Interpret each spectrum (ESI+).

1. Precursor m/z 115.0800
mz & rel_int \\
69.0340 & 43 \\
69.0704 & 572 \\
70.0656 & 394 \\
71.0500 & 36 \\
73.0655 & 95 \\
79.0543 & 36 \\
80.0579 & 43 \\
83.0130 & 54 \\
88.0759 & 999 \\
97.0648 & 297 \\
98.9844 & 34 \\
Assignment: No confident match or formula. Retention time: 146 s.

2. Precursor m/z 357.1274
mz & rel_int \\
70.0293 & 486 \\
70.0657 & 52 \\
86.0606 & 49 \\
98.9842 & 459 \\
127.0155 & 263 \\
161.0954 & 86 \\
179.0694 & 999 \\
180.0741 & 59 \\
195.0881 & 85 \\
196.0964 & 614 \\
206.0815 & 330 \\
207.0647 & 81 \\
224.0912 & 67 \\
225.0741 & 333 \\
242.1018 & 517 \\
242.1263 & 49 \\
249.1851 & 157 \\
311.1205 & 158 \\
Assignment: Best ion formula, uncertain: C15H21N2O8+. Retention time: 154 s.
Peak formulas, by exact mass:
70.0293 = C3H4NO+
70.0657 = C4H8N+
86.0606 = C4H8NO+
161.0954 = C11H13O+
179.0694 = C10H11O3+
196.0964 = C10H14NO3+
206.0815 = C11H12NO3+
207.0647 = C11H11O4+
224.0912 = C11H14NO4+
242.1018 = C11H16NO5+

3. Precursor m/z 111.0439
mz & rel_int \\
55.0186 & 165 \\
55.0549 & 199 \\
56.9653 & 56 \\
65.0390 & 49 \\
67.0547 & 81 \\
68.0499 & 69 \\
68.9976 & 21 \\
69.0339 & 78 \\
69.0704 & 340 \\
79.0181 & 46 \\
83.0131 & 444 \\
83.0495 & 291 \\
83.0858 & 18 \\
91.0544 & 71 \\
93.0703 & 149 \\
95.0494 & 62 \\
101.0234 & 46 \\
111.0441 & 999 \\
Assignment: Best ion formula, uncertain: C6H7O2+. Retention time: 148 s.
Peak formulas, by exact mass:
55.0186 = C3H3O+ (loss of C3H4O)
55.0549 = C4H7+ (loss of C2O2)
65.0390 = C5H5+ (loss of CH2O2)
67.0547 = C5H7+ (loss of CO2)
68.9976 = C3HO2+ (loss of C3H6)
69.0339 = C4H5O+ (loss of C2H2O)
79.0181 = C5H3O+ (loss of CH4O)
83.0131 = C4H3O2+ (loss of C2H4)
83.0495 = C5H7O+ (loss of CO)
111.0441 = C6H7O2+ (precursor)

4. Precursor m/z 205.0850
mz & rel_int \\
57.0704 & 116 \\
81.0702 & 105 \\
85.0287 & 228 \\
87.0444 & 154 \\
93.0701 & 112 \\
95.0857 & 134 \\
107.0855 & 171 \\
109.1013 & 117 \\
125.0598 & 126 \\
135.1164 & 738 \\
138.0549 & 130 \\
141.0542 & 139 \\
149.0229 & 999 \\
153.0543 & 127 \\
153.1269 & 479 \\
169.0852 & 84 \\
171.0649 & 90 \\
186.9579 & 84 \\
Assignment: Best ion formula, uncertain: C12H13O3+. Retention time: 148 s.
Chance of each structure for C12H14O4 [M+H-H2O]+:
Monobutyl phthalate, CCCCOC(=O)c1ccccc1C(=O)O: 14%
something else: 86%
Peak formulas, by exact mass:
57.0704 = C4H9+
81.0702 = C6H9+
85.0287 = C4H5O2+
87.0444 = C4H7O2+
93.0701 = C7H9+
107.0855 = C8H11+ (loss of C4H2O3)
125.0598 = C7H9O2+ (loss of C5H4O)
141.0542 = C7H9O3+ (loss of C5H4)
149.0229 = C8H5O3+ (loss of C4H8)
153.0543 = C8H9O3+ (loss of C4H4)

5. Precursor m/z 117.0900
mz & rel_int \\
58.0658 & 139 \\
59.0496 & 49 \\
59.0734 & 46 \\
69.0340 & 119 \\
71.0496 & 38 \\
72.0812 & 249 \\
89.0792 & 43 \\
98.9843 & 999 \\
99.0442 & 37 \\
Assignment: C6H13O2+; most likely C6H12O2 as [M+H]+. No structure assigned. Much of the strong signal is not assigned to this ion. Retention time: 147 s.

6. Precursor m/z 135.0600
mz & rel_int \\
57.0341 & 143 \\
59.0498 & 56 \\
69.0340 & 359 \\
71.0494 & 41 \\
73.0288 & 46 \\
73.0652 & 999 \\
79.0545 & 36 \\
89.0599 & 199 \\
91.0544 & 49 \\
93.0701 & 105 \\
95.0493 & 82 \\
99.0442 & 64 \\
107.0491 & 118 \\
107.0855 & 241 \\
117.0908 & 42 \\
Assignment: Low-mass fragments fit 73.0652 C4H9O+, 59.0498 C3H7O+, 57.0341 C3H5O+. Retention time: 152 s.

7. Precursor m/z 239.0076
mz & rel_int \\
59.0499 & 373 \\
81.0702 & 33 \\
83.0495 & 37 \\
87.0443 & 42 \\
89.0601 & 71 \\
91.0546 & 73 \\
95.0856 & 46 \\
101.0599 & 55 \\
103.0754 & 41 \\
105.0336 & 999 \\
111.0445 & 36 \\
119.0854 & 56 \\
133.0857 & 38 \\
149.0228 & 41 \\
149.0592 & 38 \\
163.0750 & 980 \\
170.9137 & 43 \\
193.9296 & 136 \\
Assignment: Unassigned. Retention time: 152 s.

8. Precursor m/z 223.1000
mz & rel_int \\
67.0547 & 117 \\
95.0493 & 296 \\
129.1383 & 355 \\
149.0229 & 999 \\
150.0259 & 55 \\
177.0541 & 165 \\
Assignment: Low-mass fragments fit 67.0547 C5H7+. Retention time: 152 s.

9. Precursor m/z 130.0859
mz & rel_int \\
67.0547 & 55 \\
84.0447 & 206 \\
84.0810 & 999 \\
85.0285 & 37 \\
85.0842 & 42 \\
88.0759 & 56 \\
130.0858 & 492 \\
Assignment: [M+H]+ of C6H11NO2; best candidate, uncertain: Pipecolic acid, O=C(O)C1CCCCN1. Class: Carboxylic acids and derivatives. Retention time: 152 s.
Chance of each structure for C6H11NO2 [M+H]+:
Pipecolic acid, O=C(O)C1CCCCN1: 68%
something else: 32%
Peak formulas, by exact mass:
67.0547 = C5H7+ (loss of CH5NO2)
84.0447 = C4H6NO+ (loss of C2H6O)
84.0810 = C5H10N+ (loss of CH2O2)
88.0759 = C4H10NO+ (loss of C2H2O)
130.0858 = C6H12NO2+ (precursor)

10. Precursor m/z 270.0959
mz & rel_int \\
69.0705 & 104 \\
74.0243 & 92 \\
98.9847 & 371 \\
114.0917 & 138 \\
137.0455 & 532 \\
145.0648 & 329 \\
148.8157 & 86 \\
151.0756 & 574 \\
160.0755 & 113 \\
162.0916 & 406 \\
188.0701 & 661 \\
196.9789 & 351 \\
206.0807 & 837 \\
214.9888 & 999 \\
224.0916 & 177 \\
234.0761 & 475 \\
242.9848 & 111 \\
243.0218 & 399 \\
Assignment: C12H16NO6+; most likely C12H15NO6 as [M+H]+. No structure assigned. Retention time: 151 s.
Chance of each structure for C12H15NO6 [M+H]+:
NC(CC(O)(Cc1ccc(O)cc1)C(=O)O)C(=O)O: 19%
something else: 81%
Peak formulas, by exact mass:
69.0705 = C5H9+
74.0243 = C2H4NO2+
114.0917 = C6H12NO+
145.0648 = C10H9O+
151.0756 = C9H11O2+
160.0755 = C10H10NO+
162.0916 = C10H12NO+
188.0701 = C11H10NO2+ (loss of CH6O4)
206.0807 = C11H12NO3+ (loss of CH2O2 + H2O)
224.0916 = C11H14NO4+ (loss of CH2O2)
234.0761 = C12H12NO4+ (loss of 2 H2O)

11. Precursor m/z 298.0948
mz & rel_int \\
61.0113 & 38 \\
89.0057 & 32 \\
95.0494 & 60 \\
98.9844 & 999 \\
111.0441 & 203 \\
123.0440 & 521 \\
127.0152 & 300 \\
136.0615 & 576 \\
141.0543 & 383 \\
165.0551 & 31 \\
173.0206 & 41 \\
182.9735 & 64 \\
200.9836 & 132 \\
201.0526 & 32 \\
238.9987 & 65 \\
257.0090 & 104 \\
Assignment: Best ion formula, uncertain: C11H16N5O3S+. This scan alone may not settle the call. Retention time: 147 s.
Peak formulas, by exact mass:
95.0494 = C6H7O+
111.0441 = C6H7O2+
123.0440 = C7H7O2+
136.0615 = C5H6N5+
141.0543 = C7H9O3+

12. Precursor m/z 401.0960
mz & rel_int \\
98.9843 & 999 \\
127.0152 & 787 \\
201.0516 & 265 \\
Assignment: Best ion formula, uncertain: C10H27O12P2+. Retention time: 150 s.
Chance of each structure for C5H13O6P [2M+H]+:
2,3-dihydroxypropyl ethyl hydrogen phosphate, CCOP(=O)(O)OCC(O)CO: 30%
1,3-dihydroxypropan-2-yl ethyl hydrogen phosphate, CCOP(=O)(O)OC(CO)CO: 19%
something else: 51%
Peak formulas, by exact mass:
98.9843 = H4O4P+
127.0152 = C2H8O4P+
201.0516 = C5H14O6P+

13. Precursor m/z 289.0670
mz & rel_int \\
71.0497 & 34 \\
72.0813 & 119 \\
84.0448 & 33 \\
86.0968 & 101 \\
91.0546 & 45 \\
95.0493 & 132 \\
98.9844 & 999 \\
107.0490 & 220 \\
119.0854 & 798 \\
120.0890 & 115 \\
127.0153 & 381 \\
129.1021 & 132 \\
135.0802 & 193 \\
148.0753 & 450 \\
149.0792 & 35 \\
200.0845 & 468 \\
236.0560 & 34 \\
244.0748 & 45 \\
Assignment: Neutral losses: C6H10O5 to 127.0153. Low-mass fragments fit 135.0802 C9H11O+, 119.0854 C9H11+, 107.0490 C7H7O+, 95.0493 C6H7O+, 86.0968 C5H12N+, 72.0813 C4H10N+. Retention time: 148 s.

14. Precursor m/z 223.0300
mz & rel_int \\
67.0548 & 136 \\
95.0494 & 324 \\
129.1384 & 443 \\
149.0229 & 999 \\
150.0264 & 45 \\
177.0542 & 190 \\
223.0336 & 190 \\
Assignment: No confident match or formula. Retention time: 152 s.

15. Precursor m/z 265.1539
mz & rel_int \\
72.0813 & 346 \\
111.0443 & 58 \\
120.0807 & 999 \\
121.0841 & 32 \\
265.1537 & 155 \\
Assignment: C14H21N2O3+; most likely C14H20N2O3 as [M+H]+. No structure assigned. Class: Carboxylic acids and derivatives. Retention time: 152 s.
Chance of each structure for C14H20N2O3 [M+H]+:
Valylphenylalanine, CC(C)C(N)C(=O)NC(Cc1ccccc1)C(=O)O: 10%
something else: 90%
Peak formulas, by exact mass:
72.0813 = C4H10N+
111.0443 = C6H7O2+
120.0807 = C8H10N+
265.1537 = C14H21N2O3+ (precursor)

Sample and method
Listed for the study as a whole: Bacteria, Fungi
Instrument: Q Exactive Plus
Material: building material coupon swab
Setting: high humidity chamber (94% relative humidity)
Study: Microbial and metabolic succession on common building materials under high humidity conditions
